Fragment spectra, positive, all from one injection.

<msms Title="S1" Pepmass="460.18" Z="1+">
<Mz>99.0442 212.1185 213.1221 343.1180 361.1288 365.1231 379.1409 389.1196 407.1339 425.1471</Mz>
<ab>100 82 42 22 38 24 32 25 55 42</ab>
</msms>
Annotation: Small ions: 99.0442 C5H7O2+. No confident formula. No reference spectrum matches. Observed at 4.1 min.

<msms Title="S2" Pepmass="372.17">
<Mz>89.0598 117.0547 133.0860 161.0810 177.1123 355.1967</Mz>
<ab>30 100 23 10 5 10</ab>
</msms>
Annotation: Likely metal adduct ion. A better scan would help confirm this. Estimated probability 0.78. Observed at 4.1 min.

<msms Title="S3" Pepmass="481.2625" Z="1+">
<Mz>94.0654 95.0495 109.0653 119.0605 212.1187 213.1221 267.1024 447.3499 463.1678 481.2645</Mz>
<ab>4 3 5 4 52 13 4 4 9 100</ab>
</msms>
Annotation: Small ions: 119.0605 C7H7N2+, 109.0653 C7H9O+, 95.0495 C6H7O+, 94.0654 C6H8N+. No confident formula. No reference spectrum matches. Observed at 4.1 min.

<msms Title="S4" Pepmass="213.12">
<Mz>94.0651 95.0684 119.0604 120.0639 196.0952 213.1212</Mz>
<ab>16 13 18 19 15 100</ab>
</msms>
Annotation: No confident formula. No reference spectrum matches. Observed at 4.1 min.

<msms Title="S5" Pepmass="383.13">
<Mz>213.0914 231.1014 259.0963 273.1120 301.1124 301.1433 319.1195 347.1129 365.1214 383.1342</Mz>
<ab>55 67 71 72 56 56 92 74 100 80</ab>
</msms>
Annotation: Reads as calcium adduct ion (CaC18H28O4Cl+). Estimated probability 0.62. Observed at 4.1 min.

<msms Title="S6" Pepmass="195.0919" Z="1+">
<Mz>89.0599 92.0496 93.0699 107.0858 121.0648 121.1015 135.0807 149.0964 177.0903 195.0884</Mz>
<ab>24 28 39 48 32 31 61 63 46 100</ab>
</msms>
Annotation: Small ions: 121.1015 C9H13+, 107.0858 C8H11+, 93.0699 C7H9+. No confident formula. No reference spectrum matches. Observed at 4.1 min.

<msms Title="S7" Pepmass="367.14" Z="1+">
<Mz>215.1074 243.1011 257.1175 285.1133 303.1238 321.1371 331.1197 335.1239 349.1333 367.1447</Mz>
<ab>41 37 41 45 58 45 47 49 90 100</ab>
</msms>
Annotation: No confident formula. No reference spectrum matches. Observed at 4.1 min.

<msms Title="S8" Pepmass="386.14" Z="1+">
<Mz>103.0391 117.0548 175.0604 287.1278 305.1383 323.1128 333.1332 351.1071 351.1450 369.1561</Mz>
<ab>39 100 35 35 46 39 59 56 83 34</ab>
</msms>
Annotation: Likely metal adduct ion. Estimated probability 0.66. Observed at 4.1 min.

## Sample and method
Source given for the study: environmental samples
Acquired on: Q Exactive
Study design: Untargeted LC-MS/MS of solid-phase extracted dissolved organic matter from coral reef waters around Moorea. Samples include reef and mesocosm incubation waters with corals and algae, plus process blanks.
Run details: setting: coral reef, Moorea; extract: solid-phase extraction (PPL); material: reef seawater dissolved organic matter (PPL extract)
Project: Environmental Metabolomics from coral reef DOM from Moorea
